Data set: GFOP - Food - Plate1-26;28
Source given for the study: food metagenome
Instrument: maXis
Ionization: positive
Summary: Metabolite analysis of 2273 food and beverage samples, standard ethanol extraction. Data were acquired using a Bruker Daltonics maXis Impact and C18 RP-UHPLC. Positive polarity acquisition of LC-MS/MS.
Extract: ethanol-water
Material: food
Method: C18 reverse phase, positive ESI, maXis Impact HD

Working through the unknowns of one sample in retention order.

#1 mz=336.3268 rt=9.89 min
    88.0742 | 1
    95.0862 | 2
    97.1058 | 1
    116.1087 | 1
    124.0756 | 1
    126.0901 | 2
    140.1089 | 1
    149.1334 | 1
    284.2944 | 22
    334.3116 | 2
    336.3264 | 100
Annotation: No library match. Ranked ion formulas (unconfirmed): C22H42NO+ 0.26. Low-mass fragments fit 124.0756 C7H10NO+.

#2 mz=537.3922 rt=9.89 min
    109.1023 | 2
    116.0712 | 2
    119.0860 | 11 C9H11+
    120.0889 | 2
    123.1154 | 2
    133.1023 | 2
    135.1174 | 3 C10H15+
    147.1043 | 2
    151.1105 | 2
    201.0539 | 2 C12H9O3+
    219.1763 | 2
    228.1970 | 2
    239.1402 | 6 C15H20NaO+
    256.2336 | 2
    257.1510 | 25 C15H22NaO2+
    258.1550 | 6
    259.1692 | 7 C17H23O2+
    282.2783 | 2
    288.1551 | 2
    317.2068 | 10
    318.2142 | 5
    319.2284 | 4
    321.2415 | 3 C20H33O3+
    335.2201 | 3 C18H32NaO4+
    402.3392 | 2
    534.3853 | 3
    535.3804 | 8
    537.3925 | 100 C33H54NaO4+ precursor
Annotation: Ion C33H54NaO4+, likely [M+Na]+ of C33H54O4; structure open.
Candidates for C33H54O4 [M+Na]+, with the chance of each: CCCCCC=CCC=CCCCCCCCC(=O)OCC1C2(C)CCCC(C)(C)C2C(=O)C2OC21C, p=14%; something else, p=86%

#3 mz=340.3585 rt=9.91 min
    83.0869 | 2
    88.0748 | 3 C4H10NO+
    100.0745 | 3
    102.0915 | 2 C5H12NO+
    111.0791 | 2
    131.0499 | 2
    135.1135 | 2
    145.0289 | 2
    214.2158 | 2
    256.2624 | 3
    284.2944 | 52 C18H38NO+ (loss of C4H8)
    285.2965 | 6
    338.3453 | 7
    340.3585 | 100 C22H46NO+ precursor
Annotation: Tentative composition C22H46NO+. A better scan would help confirm this.

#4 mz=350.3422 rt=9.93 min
    69.0709 | 2
    81.0339 | 1
    84.0817 | 1 C5H10N+
    86.0967 | 7 C5H12N+
    112.0757 | 25 C6H10NO+
    113.0791 | 2
    140.1070 | 2 C8H14NO+
    154.1227 | 8 C9H16NO+
    155.1264 | 1
    168.1384 | 4 C10H18NO+
    182.1541 | 3 C11H20NO+
    196.1698 | 2 C12H22NO+
    210.1852 | 1 C13H24NO+
    224.2009 | 1
    238.2162 | 1
    252.2314 | 1
    266.2477 | 1
    280.2647 | 1
    294.2790 | 1
    348.3267 | 17
    350.3422 | 100 C23H44NO+ precursor
Annotation: Likely the lipid FA 18:1 amide of piperidine (C23H43NO, [M+H]+).

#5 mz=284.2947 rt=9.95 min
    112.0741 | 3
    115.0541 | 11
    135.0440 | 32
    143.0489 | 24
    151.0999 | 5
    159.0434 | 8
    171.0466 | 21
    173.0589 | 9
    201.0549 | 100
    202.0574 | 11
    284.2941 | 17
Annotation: The ion is C18H38NO+. A better scan would help confirm this. Much of the strong signal is not assigned to this ion.

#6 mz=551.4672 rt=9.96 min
    81.0700 | 28 C6H9+
    95.0858 | 58 C7H11+
    97.1013 | 20 C7H13+
    107.0844 | 17
    109.1010 | 58 C8H13+
    119.0866 | 18
    121.1008 | 42 C9H13+
    123.1160 | 33 C9H15+
    133.1017 | 43 C10H13+
    135.1167 | 52 C10H15+
    137.1331 | 30 C10H17+
    147.1177 | 40 C11H15+
    149.1320 | 34 C11H17+
    151.1478 | 15 C11H19+
    159.1164 | 15 C12H15+
    161.1327 | 28 C12H17+
    163.1481 | 17 C12H19+
    175.1482 | 25 C13H19+
    217.1960 | 37
    235.2054 | 32 C16H27O+
    245.2255 | 35 C18H29+
    253.2159 | 24 C16H29O2+
    263.2373 | 84 C18H31O+
    264.2435 | 18
    497.4347 | 45 C34H57O2+ (loss of 3 H2O)
    498.4372 | 22
    515.4448 | 100 C34H59O3+ (loss of 2 H2O)
    516.4498 | 40
Annotation: Tentative composition C34H63O5+.

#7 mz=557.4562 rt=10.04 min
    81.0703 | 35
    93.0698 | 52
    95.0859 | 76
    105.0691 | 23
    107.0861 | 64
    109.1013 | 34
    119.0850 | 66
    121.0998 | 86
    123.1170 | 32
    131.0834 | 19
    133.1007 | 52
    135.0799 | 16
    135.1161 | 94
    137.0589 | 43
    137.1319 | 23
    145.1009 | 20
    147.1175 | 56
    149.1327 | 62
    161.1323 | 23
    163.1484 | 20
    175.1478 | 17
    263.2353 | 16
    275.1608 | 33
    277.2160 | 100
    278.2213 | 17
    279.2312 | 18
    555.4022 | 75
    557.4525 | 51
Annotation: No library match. No confident formula. Low-mass fragments fit 163.1484 C12H19+, 161.1323 C12H17+, 149.1327 C11H17+, 145.1009 C11H13+, 137.1319 C10H17+, 133.1007 C10H13+, 123.1170 C9H15+, 119.0850 C9H11+, 109.1013 C8H13+, 95.0859 C7H11+, 93.0698 C7H9+, 81.0703 C6H9+.

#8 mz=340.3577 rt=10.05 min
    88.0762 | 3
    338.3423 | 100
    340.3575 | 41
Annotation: The ion is C22H46NO+.

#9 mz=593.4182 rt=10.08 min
    119.0840 | 1
    133.1028 | 1
    277.2160 | 1 C18H29O2+
    279.2296 | 1 C16H32NaO2+
    317.2101 | 15 C20H29O3+
    318.2126 | 2
    335.2155 | 1
    591.4591 | 5
    593.4178 | 100 C36H58NaO5+ precursor
Annotation: Tentative composition C36H58NaO5+. Another ion of the same compound would help confirm this.

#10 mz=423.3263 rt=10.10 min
    81.0705 | 12 C6H9+
    93.0705 | 2
    95.0862 | 8 C7H11+
    107.0855 | 5 C8H11+
    109.1012 | 6 C8H13+
    119.0851 | 2
    121.1013 | 6 C9H13+
    123.1173 | 4 C9H15+
    133.1000 | 4
    135.1166 | 4 C10H15+
    136.0867 | 2
    137.0956 | 6 C9H13O+
    137.1321 | 5 C10H17+
    147.1168 | 3
    149.0962 | 5 C10H13O+
    149.1321 | 6 C11H17+
    164.0826 | 8
    165.0909 | 100 C10H13O2+
    166.0948 | 11
    177.0917 | 3
    189.0906 | 3
    191.1061 | 6 C12H15O2+
    203.1058 | 9 C13H15O2+
    205.1217 | 17 C13H17O2+
    206.1269 | 3
    217.1221 | 4
    219.1390 | 3
    231.1389 | 4
Annotation: Tentative composition C29H43O2+. Class: Prenol lipids.
Candidates, with the chance of each: Vatiquinone, CC(C)=CCCC(C)=CCCC(C)=CCCC(C)(O)CCC1=C(C)C(=O)C(C)=C(C)C1=O as [M+H-H2O]+, p=7%; CC(C=CC1C(C)CCCC1(C)C)=CC=CC1(C)CCc2c(C)c(O)c(C)c(C)c2O1 as [M+H]+, p=6%; CC(C)=CCCC(C)=CCCC(C)=CC=CC1(C)CCc2c(C)c(O)c(C)c(C)c2O1 as [M+H]+ (in silico), p=4%; something else, p=83%

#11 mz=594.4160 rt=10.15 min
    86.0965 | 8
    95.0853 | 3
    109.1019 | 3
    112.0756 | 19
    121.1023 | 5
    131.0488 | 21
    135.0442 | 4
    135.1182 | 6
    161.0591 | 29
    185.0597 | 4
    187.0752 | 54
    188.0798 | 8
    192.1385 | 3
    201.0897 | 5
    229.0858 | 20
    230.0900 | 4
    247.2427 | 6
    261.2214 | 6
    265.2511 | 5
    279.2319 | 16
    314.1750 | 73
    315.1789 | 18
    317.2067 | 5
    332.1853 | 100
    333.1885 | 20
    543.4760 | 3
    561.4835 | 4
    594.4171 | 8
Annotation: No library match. No confident formula. Low-mass fragments fit 112.0756 C6H10NO+, 86.0965 C5H12N+.

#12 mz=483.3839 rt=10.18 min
    95.0854 | 4 C7H11+
    109.1012 | 3 C8H13+
    119.0853 | 2 C9H11+
    121.1015 | 4 C9H13+
    123.1173 | 2 C9H15+
    133.1015 | 3 C10H13+
    135.1167 | 10 C10H15+
    137.1320 | 3 C10H17+
    147.1165 | 2 C11H15+
    149.0957 | 7 C10H13O+
    149.1317 | 3 C11H17+
    161.1333 | 3 C12H17+
    175.1477 | 3 C13H19+
    177.1636 | 6 C13H21+
    189.1638 | 7 C14H21+
    191.1792 | 8 C14H23+
    205.1955 | 2 C15H25+
    215.1789 | 5 C16H23+
    233.1902 | 11 C16H25O+
    234.1928 | 2
    245.1908 | 2 C17H25O+
    261.2211 | 2 C18H29O+
    277.1793 | 3 C17H25O3+
    287.2366 | 18 C20H31O+
    288.2415 | 4
    423.3633 | 5 C30H47O+ (loss of C2H4O2)
    424.3670 | 2
    483.3835 | 100 C32H51O3+ precursor
Annotation: [M+H]+ of C32H50O3; a weak lead is CC(=O)OC1CCC2(C)C(CCC3(C)C2C(=O)C=C2C4C(C)C(C)CCC4(C)CCC23C)C1(C)C or something close to it. Class: Prenol lipids.
Candidates for C32H50O3 [M+H]+, with the chance of each: CC(=O)OC1CCC2(C)C(CCC3(C)C2C(=O)C=C2C4C(C)C(C)CCC4(C)CCC23C)C1(C)C, p=17%; CC(=O)OC1CCC2(C)C(CCC3(C)C2C(=O)C=C2C4CC(C)(C)CCC4(C)CCC23C)C1(C)C, p=9%; CC(=O)OC1CCC2(C)C3=CC(=O)C4C5CC(C)(C)CCC5(C)CCC4(C)C3(C)CCC2C1(C)C, p=4%; CC(=O)OC1CCC2(C)C(CCC3(C)C2C(=O)C=C2C4C(C(C)C)CCC4(C)CCC23C)C1(C)C, p=4%; something else, p=66%

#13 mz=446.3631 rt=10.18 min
    95.0860 | 2
    108.0443 | 100 C6H6NO+
    109.0469 | 8
    119.0874 | 3
    126.0545 | 32 C6H8NO2+
    127.0566 | 4
    133.1001 | 3
    165.0912 | 3
    428.3487 | 6
    443.4454 | 9
    444.4269 | 3
    446.3616 | 26 C28H48NO3+ precursor
Annotation: Ion C28H48NO3+, likely [M+H]+ of C28H47NO3; structure open.
Candidates for C28H47NO3 [M+H]+, with the chance of each: CCCCCCCCC=CCCCCCCCCCCCC(=O)Nc1ccc(O)c(O)c1 (in silico), p=11%; something else, p=89%

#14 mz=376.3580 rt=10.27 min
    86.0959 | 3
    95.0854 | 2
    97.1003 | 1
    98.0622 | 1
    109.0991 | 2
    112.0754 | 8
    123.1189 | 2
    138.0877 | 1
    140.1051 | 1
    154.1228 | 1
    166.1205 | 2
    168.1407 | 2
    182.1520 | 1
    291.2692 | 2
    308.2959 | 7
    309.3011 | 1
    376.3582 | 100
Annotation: Tentative composition C25H46NO+.

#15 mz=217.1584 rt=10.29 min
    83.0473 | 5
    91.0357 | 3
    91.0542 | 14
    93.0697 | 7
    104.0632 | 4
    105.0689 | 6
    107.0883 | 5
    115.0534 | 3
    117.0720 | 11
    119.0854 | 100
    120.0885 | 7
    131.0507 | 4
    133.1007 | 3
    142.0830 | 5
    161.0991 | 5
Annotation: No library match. Ranked ion formulas (unconfirmed): C15H21O+ 0.58. If C15H21O+: main product ions: 119.0854 C9H11+, 105.0689 C8H9+, 93.0697 C7H9+, 91.0542 C7H7+.

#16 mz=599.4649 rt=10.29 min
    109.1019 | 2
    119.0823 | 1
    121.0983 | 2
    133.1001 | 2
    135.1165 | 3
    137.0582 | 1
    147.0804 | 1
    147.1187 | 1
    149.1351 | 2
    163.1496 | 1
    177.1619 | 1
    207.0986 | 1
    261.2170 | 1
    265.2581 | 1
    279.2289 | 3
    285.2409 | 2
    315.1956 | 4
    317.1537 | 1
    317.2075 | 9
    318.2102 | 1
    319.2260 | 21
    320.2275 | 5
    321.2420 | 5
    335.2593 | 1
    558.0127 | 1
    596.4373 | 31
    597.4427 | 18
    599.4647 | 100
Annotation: Tentative composition C38H63O5+. A better scan would help confirm this.

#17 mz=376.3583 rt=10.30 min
    81.0690 | 1 C6H9+
    86.0952 | 2
    112.0757 | 3 C6H10NO+
    138.0913 | 2 C8H12NO+
    140.1082 | 2
    374.3789 | 1
    376.3577 | 100 C25H46NO+ precursor
Annotation: A weak lead: FA 20:2 amide of piperidine, C25H45NO, [M+H]+.

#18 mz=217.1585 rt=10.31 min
    83.0503 | 6
    91.0546 | 15 C7H7+
    103.0531 | 4
    104.0607 | 6
    105.0693 | 3
    117.0714 | 13
    119.0856 | 100 C9H11+ (loss of C6H10O)
    120.0874 | 10
    121.1016 | 4
    131.0480 | 3
Annotation: [M+H]+ of C15H20O; a weak lead is ar-Turmerone, CC(C)=CC(=O)CC(C)c1ccc(C)cc1 or something close to it. Class: Prenol lipids.
Candidates for C15H20O [M+H]+, with the chance of each: ar-Turmerone, CC(C)=CC(=O)CC(C)c1ccc(C)cc1, p=47%; something else, p=53%

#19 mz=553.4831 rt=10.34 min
    95.0855 | 28 C7H11+
    97.1012 | 19 C7H13+
    107.0854 | 13 C8H11+
    109.1016 | 35 C8H13+
    111.0806 | 13 C7H11O+
    111.1175 | 13 C8H15+
    119.0857 | 18 C9H11+
    121.1011 | 59 C9H13+
    123.1163 | 20 C9H15+
    133.1013 | 21 C10H13+
    135.1167 | 70 C10H15+
    139.1112 | 16 C9H15O+
    147.1166 | 16 C11H15+
    149.1326 | 36 C11H17+
    151.1490 | 15 C11H19+
    153.1271 | 12 C10H17O+
    161.1320 | 13 C12H17+
    217.1953 | 40 C16H25+
    235.2052 | 44 C16H27O+
    247.2422 | 67 C18H31+
    253.2150 | 22
    265.2523 | 100 C18H33O+
    266.2571 | 21
    499.4513 | 41 C34H59O2+ (loss of 3 H2O)
    500.4537 | 14
    517.4623 | 71 C34H61O3+ (loss of 2 H2O)
    518.4648 | 25
    550.6272 | 16
Annotation: Ion C34H65O5+, likely [M+H]+ of C34H64O5; structure open. Class: Fatty Acyls.
Candidates for C34H64O5 [M+H]+, with the chance of each: CCCCCCCCC=CCCCCCCCC(=O)OCCCCCCC(O)CCCCCCCCC(=O)O (in silico), p=6%; CCCCCCCCC=CCCCCCCCC(=O)OCCCCCCCC(O)CCCCCCCC(=O)O (in silico), p=5%; something else, p=89%
